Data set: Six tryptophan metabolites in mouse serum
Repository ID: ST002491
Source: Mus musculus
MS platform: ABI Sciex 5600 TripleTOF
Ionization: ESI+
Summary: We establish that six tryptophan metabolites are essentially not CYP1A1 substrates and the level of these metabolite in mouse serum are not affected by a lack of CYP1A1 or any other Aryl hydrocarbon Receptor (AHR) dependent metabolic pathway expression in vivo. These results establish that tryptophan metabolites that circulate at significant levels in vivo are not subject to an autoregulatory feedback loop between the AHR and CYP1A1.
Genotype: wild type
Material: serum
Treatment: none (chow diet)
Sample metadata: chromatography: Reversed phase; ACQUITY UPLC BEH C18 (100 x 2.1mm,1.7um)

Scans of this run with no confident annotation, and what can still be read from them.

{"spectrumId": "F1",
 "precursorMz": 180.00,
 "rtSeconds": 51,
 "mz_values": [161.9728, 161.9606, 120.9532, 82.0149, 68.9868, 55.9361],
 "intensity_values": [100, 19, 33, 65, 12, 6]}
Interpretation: Likely inorganic or metal-containing ion. A better scan would help confirm this. Estimated probability 0.78.

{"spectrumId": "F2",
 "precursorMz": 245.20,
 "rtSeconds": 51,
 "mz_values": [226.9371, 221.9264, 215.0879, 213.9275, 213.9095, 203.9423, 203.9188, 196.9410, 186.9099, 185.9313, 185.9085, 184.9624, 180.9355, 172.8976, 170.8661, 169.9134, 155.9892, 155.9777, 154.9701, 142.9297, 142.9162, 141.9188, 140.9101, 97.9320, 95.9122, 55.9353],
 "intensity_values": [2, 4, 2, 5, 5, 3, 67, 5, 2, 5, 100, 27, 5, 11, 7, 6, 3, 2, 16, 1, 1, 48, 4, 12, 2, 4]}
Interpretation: Likely inorganic or metal-containing ion. Estimated probability 0.80.

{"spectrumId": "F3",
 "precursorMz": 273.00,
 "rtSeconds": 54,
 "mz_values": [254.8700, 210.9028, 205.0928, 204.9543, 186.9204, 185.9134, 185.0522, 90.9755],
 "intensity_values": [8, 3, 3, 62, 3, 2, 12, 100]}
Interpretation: Likely inorganic or metal-containing ion. Estimated probability 0.80.

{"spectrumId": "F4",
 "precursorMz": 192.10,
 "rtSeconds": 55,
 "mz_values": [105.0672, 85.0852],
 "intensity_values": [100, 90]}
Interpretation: Likely inorganic or metal-containing ion. A better scan would help confirm this. Estimated probability 0.78.

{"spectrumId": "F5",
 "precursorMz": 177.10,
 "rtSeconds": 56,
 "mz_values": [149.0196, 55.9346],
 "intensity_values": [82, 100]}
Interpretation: Likely inorganic or metal-containing ion. A better scan would help confirm this. Estimated probability 0.78.

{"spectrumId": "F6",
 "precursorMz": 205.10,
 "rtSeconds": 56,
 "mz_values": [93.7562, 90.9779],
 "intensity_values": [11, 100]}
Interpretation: Likely inorganic or metal-containing ion. A better scan would help confirm this. Estimated probability 0.78.

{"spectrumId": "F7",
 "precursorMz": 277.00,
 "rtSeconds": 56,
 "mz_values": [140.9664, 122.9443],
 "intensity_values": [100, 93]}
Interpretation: Likely inorganic or metal-containing ion. A better scan would help confirm this. Estimated probability 0.78.

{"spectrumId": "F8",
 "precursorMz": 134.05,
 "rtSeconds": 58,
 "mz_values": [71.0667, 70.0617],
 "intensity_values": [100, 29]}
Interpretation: Likely inorganic or metal-containing ion. A better scan would help confirm this. Estimated probability 0.78.

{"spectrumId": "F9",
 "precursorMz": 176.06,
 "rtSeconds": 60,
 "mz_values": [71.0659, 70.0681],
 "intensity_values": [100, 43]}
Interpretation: Likely inorganic or metal-containing ion. A better scan would help confirm this. Estimated probability 0.78.

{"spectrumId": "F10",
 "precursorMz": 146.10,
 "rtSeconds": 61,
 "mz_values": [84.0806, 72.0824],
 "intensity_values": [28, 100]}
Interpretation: Likely inorganic or metal-containing ion. A better scan would help confirm this. Estimated probability 0.77.

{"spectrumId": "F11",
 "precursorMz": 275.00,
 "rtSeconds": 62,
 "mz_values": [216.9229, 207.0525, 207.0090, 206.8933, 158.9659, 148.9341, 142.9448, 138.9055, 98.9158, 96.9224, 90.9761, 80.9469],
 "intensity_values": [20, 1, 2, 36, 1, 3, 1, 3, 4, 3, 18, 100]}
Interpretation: Likely inorganic or metal-containing ion. Estimated probability 0.80.

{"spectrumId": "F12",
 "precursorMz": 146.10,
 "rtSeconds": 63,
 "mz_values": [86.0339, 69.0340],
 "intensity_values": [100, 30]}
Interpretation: Likely inorganic or metal-containing ion. A better scan would help confirm this. Estimated probability 0.78.

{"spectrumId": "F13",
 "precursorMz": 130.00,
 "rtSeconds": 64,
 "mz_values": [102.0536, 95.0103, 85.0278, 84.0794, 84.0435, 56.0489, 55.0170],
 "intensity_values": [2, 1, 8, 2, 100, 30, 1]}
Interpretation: Likely inorganic or metal-containing ion. A better scan would help confirm this. Estimated probability 0.78.

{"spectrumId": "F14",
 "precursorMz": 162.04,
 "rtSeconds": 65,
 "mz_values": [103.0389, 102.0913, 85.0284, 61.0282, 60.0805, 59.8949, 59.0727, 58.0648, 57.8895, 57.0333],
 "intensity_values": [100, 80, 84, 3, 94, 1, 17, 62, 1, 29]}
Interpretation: By mass alone: 103.0389 C4H7O3+, 85.0284 C4H5O2+, 58.0648 C3H8N+, 57.0333 C3H5O+. Often a marker: 85.0284 (the acylcarnitine marker); isomers are possible.

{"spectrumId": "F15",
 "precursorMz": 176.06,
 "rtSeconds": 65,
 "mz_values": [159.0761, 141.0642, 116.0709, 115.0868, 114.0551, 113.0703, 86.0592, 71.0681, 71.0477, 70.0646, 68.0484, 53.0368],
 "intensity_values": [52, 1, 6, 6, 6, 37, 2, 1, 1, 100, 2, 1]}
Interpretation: Likely inorganic or metal-containing ion. A better scan would help confirm this. Estimated probability 0.78.

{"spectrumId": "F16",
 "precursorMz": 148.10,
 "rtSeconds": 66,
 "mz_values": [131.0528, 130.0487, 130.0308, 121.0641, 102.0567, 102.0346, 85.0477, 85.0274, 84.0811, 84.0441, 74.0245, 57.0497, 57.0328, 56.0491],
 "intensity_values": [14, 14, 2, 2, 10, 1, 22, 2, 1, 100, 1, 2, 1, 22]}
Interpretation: Likely inorganic or metal-containing ion. A better scan would help confirm this. Estimated probability 0.78.

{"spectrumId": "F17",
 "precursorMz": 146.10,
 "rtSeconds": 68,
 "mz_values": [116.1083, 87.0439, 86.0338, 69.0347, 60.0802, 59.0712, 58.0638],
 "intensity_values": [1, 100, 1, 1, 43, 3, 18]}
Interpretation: Likely inorganic or metal-containing ion. A better scan would help confirm this. Estimated probability 0.78.

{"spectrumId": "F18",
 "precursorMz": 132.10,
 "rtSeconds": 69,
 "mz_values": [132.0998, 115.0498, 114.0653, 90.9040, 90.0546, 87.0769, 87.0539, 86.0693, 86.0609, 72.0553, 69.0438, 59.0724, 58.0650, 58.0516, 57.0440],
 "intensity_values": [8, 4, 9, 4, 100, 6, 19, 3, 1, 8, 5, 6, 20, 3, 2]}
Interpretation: By mass alone: 90.0546 C3H8NO2+, 72.0553 C2H6N3+, 58.0650 C3H8N+. The spectrum may be mixed.

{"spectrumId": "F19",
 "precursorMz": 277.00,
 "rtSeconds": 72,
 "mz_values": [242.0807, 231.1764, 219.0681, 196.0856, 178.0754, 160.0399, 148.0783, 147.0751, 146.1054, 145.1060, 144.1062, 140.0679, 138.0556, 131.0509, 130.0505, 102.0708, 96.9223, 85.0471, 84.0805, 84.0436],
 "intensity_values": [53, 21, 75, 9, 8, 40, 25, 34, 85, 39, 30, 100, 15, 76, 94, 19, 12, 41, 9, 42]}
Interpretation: Likely inorganic or metal-containing ion. A better scan would help confirm this. Estimated probability 0.78.
